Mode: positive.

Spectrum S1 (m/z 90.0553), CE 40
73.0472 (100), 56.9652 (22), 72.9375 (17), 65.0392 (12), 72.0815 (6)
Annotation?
Likely siloxane background ion. Estimated probability 0.95. RT = 118 s

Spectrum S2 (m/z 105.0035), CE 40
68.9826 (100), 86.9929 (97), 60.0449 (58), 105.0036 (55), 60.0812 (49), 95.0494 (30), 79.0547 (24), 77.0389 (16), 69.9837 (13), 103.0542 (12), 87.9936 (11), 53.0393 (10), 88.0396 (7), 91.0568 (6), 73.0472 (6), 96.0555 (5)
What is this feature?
Neutral losses: H2O to 86.9929, 2 H2O to 68.9826. RT = 118 s

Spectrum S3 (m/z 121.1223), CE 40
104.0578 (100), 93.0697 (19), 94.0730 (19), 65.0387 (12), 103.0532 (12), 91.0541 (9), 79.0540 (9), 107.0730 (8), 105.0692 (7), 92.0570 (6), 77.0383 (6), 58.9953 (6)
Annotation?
No annotation. RT = 118 s

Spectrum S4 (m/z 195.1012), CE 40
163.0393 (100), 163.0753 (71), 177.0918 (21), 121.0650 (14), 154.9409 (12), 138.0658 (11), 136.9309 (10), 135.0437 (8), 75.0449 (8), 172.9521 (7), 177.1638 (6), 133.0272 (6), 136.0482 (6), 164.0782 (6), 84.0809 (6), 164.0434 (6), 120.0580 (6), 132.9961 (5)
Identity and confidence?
Likely formula C11H14O3 ([M+H]+, ion C11H15O3+). Much of the strong signal is not assigned to this ion. RT = 117 s

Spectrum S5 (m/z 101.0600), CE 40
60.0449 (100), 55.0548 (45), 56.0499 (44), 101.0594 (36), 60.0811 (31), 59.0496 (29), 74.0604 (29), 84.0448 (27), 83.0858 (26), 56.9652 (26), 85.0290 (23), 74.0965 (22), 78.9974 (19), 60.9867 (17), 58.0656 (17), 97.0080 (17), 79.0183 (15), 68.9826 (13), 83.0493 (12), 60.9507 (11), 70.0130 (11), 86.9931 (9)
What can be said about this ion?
Ion formula C5H9O2+; adduct and structure open. May be an in-source fragment. Much of the strong signal is not assigned to this ion. RT = 117 s

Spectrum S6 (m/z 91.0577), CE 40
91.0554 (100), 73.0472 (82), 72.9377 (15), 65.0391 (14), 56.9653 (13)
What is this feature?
Likely siloxane background ion. Estimated probability 0.95. RT = 117 s

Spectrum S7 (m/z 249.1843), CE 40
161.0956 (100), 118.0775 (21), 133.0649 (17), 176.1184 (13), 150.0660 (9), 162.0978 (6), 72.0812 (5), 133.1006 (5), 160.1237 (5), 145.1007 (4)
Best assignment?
Likely formula C16H24O2 ([M+H]+, ion C16H25O2+). Estimated probability 0.77. RT = 117 s.
Fragment ions: 118.0775: C9H10+• | 133.0649: C9H9O+ | 133.1006: C10H13+ | 145.1007: C11H13+ | 161.0956: C11H13O+ (loss of C5H12O)

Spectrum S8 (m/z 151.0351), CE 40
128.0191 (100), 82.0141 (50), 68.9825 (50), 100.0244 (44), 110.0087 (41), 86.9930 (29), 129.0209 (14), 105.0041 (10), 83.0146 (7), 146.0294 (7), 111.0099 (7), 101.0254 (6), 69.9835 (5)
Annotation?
Reads as magnesium adduct ion (MgC5H7N2O2+). Estimated probability 0.79. RT = 118 s

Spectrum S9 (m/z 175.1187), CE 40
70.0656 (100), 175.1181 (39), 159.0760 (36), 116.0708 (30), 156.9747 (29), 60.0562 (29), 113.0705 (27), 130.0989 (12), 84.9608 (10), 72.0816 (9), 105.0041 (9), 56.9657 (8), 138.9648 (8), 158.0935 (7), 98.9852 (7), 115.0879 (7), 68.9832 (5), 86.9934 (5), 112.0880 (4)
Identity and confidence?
[M+H]+ of C6H14N4O2, probably Arginine, NC(N)=NCCCC(N)C(=O)O. This scan alone may not settle the call. Estimated probability 0.82. The spectrum may be mixed. RT = 118 s.
Structure candidates for C6H14N4O2 [M+H]+, most likely first: Arginine, NC(N)=NCCCC(N)C(=O)O (82%) | none of these (18%)
Fragment ions: 70.0656: C4H8N+ | 72.0816: C4H10N+ | 112.0880: C5H10N3+ (loss of CH5NO2) | 113.0705: C5H9N2O+ (loss of CH6N2O) | 116.0708: C5H10NO2+ (loss of CH5N3) | 158.0935: C6H12N3O2+ (loss of NH3) | 175.1181: C6H15N4O2+ precursor

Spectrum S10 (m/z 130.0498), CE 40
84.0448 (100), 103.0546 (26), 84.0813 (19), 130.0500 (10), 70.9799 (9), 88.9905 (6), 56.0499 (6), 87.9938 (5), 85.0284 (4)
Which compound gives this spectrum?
Tentatively Pyroglutamic acid, O=C1CCC(C(=O)O)N1 (C5H7NO3, [M+H]+). Estimated probability 0.68. The spectrum may be mixed. RT = 117 s.
Structure candidates, most likely first: Pyroglutamic acid, O=C1CCC(C(=O)O)N1 as [M+H]+ (68%) | glutamic acid, NC(CCC(=O)O)C(=O)O as [M+H-H2O]+ (9%) | none of these (23%)
Fragment ions: 56.0499: C3H6N+ (loss of C2H2O3) | 84.0448: C4H6NO+ (loss of CH2O2) | 85.0284: C4H5O2+ (loss of CH3NO) | 130.0500: C5H8NO3+ precursor

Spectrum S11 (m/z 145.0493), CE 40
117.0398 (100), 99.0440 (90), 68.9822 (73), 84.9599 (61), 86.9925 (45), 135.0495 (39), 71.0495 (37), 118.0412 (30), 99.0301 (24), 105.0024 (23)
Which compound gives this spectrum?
Ion formula C6H9O4+; adduct and structure open. Much of the strong signal is not assigned to this ion. The spectrum may be mixed. RT = 117 s

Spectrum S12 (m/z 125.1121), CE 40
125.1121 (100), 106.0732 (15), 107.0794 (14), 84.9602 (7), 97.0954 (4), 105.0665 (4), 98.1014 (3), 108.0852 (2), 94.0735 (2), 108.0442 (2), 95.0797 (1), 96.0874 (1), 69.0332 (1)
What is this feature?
Neutral losses: HCN to 98.1014. RT = 117 s

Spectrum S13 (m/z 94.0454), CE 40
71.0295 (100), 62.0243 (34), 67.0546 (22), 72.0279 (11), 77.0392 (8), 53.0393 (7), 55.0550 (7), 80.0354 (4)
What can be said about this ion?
Not annotated. RT = 117 s

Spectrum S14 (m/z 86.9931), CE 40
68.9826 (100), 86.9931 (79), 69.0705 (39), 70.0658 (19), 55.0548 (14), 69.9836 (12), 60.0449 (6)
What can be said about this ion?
Neutral losses: H2O to 68.9826. RT = 118 s

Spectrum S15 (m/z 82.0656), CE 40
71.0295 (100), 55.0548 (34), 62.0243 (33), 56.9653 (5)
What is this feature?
Neutral losses: HCN to 55.0548. By mass alone: 55.0548 C4H7+. The spectrum may be mixed. RT = 117 s

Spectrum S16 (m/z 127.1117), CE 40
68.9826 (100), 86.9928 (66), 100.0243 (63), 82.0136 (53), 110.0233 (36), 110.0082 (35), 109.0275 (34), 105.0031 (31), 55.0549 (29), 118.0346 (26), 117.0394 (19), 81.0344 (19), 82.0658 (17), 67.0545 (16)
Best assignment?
Tentative composition C8H15O+. Another ion of the same compound would help confirm this. Much of the strong signal is not assigned to this ion. The spectrum may be mixed. RT = 118 s

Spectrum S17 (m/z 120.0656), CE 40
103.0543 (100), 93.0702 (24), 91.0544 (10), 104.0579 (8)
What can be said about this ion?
Ion formula C4H10NO3+; adduct and structure open. The spectrum may be mixed. RT = 117 s

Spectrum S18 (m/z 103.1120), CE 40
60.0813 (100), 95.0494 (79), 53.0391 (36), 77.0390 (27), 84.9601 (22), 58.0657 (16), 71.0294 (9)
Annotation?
By mass alone: 60.0813 C3H10N+, 58.0657 C3H8N+. The spectrum may be mixed. RT = 117 s

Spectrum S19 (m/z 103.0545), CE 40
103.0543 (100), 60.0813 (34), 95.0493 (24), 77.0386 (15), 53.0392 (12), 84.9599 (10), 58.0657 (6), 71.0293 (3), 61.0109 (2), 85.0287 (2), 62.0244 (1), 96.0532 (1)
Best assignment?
Tentative composition C8H7+. Another ion of the same compound would help confirm this. The spectrum may be mixed. RT = 117 s

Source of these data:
Sample origin: Homo sapiens
Acquired on: Thermo Q Exactive HF-X Orbitrap
Study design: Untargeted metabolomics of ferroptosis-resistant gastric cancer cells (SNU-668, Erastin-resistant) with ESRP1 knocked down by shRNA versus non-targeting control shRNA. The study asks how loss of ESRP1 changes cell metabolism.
Material: gastric cancer cells
Method: positive ion mode
Genotype: ESRP1 knockdown (shRNA)
Strain: SNU-668 Erastin-resistant
Sample metadata: sample source: siESRP1_2
Project: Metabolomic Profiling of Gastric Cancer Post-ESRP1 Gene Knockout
